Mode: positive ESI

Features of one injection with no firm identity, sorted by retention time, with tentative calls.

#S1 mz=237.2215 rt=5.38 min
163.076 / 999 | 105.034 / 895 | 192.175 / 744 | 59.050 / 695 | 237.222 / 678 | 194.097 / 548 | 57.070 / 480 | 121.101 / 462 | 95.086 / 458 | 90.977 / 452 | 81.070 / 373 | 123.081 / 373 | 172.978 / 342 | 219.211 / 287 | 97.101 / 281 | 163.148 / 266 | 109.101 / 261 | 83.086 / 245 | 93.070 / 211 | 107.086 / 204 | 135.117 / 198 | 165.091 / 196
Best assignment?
Ion formula C16H29O+; adduct and structure open. Confidence 0.98.
Annotated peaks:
  m/z 237.222 C16H29O+ precursor
  m/z 219.211 C16H27+
  m/z 163.148 C12H19+
  m/z 135.117 C10H15+
  m/z 123.081 C8H11O+
  m/z 121.101 C9H13+
  m/z 109.101 C8H13+
  m/z 107.086 C8H11+
  m/z 97.101 C7H13+
  m/z 95.086 C7H11+
  m/z 93.070 C7H9+
  m/z 83.086 C6H11+
  m/z 81.070 C6H9+
  m/z 59.050 C3H7O+
  m/z 57.070 C4H9+
Possible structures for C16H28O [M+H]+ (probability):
  0.08 Ambroxide, CC1(C)CCCC2(C)C1CCC1(C)OCCC12
  0.92 something else

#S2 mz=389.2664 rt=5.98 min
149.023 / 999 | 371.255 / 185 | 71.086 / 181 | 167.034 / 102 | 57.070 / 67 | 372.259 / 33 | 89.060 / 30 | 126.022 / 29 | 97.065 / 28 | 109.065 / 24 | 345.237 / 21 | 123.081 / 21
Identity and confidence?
Losses from the precursor: H2O to 371.255. Low-mass fragments fit 71.086 C5H11+, 57.070 C4H9+. Candidate ion formulas, none certain: C22H38NaO4+ (69% of fragment height). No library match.

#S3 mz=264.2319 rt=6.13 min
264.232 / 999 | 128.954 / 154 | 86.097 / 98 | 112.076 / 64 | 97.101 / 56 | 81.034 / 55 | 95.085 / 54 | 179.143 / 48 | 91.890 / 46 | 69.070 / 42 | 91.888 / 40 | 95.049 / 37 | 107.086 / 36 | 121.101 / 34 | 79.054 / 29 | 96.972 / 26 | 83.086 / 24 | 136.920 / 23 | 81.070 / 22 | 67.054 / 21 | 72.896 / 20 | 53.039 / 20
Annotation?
Ion formula C17H30NO+; adduct and structure open. Confidence 0.99.
Annotated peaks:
  m/z 264.232 C17H30NO+ precursor
  m/z 179.143 C12H19O+
  m/z 121.101 C9H13+
  m/z 112.076 C6H10NO+
  m/z 107.086 C8H11+
  m/z 97.101 C7H13+
  m/z 95.085 C7H11+
  m/z 95.049 C6H7O+
  m/z 86.097 C5H12N+
  m/z 83.086 C6H11+
  m/z 81.070 C6H9+
  m/z 81.034 C5H5O+
  m/z 79.054 C6H7+
  m/z 69.070 C5H9+
  m/z 67.054 C5H7+
  m/z 53.039 C4H5+

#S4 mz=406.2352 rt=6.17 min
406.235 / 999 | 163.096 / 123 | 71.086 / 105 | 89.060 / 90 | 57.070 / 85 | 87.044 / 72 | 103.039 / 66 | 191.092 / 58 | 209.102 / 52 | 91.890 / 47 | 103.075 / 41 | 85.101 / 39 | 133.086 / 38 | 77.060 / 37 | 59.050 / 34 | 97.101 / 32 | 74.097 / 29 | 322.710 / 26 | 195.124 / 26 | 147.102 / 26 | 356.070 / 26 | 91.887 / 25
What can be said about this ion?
[M+Na]+ of C24H33NO3; a weak lead is guineensine, CC(C)CNC(=O)C=CC=CCCCCCCC=Cc1ccc2c(c1)OCO2 or something close to it. This ion alone may not settle the call. Confidence 0.64.
Annotated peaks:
  m/z 406.235 C24H33NNaO3+ precursor
  m/z 147.102 C7H15O3+
  m/z 103.075 C5H11O2+
  m/z 103.039 C4H7O3+
  m/z 97.101 C7H13+
  m/z 87.044 C4H7O2+
  m/z 85.101 C6H13+
  m/z 77.060 C3H9O2+
  m/z 74.097 C4H12N+
  m/z 71.086 C5H11+
  m/z 59.050 C3H7O+
  m/z 57.070 C4H9+

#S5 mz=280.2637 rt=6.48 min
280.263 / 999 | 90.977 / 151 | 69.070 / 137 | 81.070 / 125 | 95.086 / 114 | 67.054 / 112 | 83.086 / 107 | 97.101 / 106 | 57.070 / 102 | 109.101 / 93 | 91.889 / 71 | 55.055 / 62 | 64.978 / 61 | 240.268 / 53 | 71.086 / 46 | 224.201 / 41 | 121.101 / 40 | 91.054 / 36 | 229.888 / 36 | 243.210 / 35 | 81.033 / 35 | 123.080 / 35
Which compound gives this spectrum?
C18H34NO+; most likely C18H33NO as [M+H]+. No structure assigned. Confidence 0.78.
Annotated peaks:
  m/z 280.263 C18H34NO+ precursor
  m/z 224.201 C14H26NO+
  m/z 123.080 C8H11O+
  m/z 121.101 C9H13+
  m/z 109.101 C8H13+
  m/z 97.101 C7H13+
  m/z 95.086 C7H11+
  m/z 91.054 C7H7+
  m/z 83.086 C6H11+
  m/z 81.070 C6H9+
  m/z 81.033 C5H5O+
  m/z 71.086 C5H11+
  m/z 69.070 C5H9+
  m/z 67.054 C5H7+
  m/z 57.070 C4H9+
  m/z 55.055 C4H7+

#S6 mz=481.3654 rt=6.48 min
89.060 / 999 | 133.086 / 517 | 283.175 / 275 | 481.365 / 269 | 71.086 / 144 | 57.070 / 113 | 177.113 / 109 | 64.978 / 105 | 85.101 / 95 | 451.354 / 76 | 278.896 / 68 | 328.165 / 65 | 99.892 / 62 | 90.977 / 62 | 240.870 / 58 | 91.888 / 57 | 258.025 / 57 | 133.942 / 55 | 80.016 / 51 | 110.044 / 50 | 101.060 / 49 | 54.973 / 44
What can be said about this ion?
C30H50NaO3+; most likely C30H50O3 as [M+Na]+. No structure assigned. A better scan would help confirm this. Confidence 0.75.
Annotated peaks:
  m/z 481.365 C30H50NaO3+ precursor
  m/z 451.354 C29H48NaO2+
  m/z 101.060 C5H9O2+
  m/z 85.101 C6H13+
  m/z 71.086 C5H11+
  m/z 57.070 C4H9+
Possible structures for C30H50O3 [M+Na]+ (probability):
  0.07 CC(=O)C(C)CCCC(C)CCCC(C)CCCC1(C)CCc2c(C)c(O)c(C)c(C)c2O1
  0.06 Cc1c(C)c2c(c(C)c1OC=O)CCC(C)(CCCC(C)CCCC(C)CCCC(C)C)O2
  0.04 CC(=O)Oc1c(C)c(C)c2c(c1C)CCC(CCCC(C)CCCC(C)CCCC(C)C)O2
  0.83 something else

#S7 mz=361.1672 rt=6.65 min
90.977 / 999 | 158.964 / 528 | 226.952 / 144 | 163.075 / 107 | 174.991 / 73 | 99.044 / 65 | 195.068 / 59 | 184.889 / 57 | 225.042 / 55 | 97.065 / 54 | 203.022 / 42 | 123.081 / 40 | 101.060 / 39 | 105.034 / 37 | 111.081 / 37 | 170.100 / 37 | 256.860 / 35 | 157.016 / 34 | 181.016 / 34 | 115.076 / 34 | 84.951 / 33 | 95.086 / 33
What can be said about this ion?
Low-mass fragments fit 99.044 C5H7O2+, 97.065 C6H9O+. Formula: undetermined. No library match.

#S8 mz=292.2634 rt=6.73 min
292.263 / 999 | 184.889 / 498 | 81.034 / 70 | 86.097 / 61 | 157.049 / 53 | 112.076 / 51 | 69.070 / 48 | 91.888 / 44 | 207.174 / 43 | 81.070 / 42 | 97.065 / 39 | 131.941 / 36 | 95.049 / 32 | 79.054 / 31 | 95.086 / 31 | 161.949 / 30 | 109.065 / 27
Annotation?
Ion formula C19H34NO+; adduct and structure open.

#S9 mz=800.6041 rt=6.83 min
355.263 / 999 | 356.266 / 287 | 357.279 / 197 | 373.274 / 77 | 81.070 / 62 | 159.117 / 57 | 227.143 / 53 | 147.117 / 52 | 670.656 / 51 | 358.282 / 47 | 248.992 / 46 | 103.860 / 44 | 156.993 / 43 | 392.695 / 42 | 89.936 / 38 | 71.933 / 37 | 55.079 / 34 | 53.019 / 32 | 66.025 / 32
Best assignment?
Low-mass fragments fit 159.117 C12H15+, 147.117 C11H15+, 81.070 C6H9+. Formula: undetermined. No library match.

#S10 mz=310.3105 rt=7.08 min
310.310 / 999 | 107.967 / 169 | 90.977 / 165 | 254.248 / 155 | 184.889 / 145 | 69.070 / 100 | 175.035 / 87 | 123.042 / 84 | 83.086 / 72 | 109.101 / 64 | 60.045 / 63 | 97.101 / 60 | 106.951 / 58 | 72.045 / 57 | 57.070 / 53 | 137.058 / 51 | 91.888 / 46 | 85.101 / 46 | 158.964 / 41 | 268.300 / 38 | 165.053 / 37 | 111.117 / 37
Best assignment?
Tentative composition C20H40NO+. The call may need more than this one scan.

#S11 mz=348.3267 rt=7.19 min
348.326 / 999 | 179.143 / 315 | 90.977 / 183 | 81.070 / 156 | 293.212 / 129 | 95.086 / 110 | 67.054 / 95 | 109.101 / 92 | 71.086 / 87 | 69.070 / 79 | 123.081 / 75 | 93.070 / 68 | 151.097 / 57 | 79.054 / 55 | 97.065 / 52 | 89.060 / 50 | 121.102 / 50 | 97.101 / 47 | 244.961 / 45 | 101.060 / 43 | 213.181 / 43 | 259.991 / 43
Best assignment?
Tentative composition C23H42NO+. Confidence 0.83.
Annotated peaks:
  m/z 348.326 C23H42NO+ precursor
  m/z 179.143 C12H19O+
  m/z 123.081 C8H11O+
  m/z 121.102 C9H13+
  m/z 109.101 C8H13+
  m/z 97.101 C7H13+
  m/z 97.065 C6H9O+
  m/z 95.086 C7H11+
  m/z 93.070 C7H9+
  m/z 81.070 C6H9+
  m/z 79.054 C6H7+
  m/z 71.086 C5H11+
  m/z 69.070 C5H9+
  m/z 67.054 C5H7+

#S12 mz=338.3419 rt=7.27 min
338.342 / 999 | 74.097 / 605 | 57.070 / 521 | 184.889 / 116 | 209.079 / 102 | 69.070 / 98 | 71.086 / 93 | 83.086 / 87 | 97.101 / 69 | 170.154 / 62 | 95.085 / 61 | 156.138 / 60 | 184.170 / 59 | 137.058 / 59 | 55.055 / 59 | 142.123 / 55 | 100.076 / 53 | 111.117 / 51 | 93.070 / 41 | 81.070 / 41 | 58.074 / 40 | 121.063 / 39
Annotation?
C22H44NO+; most likely C22H43NO as [M+H]+. No structure assigned. Confidence 0.81.
Annotated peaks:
  m/z 338.342 C22H44NO+ precursor
  m/z 184.170 C11H22NO+
  m/z 170.154 C10H20NO+
  m/z 156.138 C9H18NO+
  m/z 142.123 C8H16NO+
  m/z 111.117 C8H15+
  m/z 100.076 C5H10NO+
  m/z 97.101 C7H13+
  m/z 95.085 C7H11+
  m/z 93.070 C7H9+
  m/z 83.086 C6H11+
  m/z 81.070 C6H9+
  m/z 74.097 C4H12N+
  m/z 71.086 C5H11+
  m/z 69.070 C5H9+
  m/z 57.070 C4H9+
  m/z 55.055 C4H7+
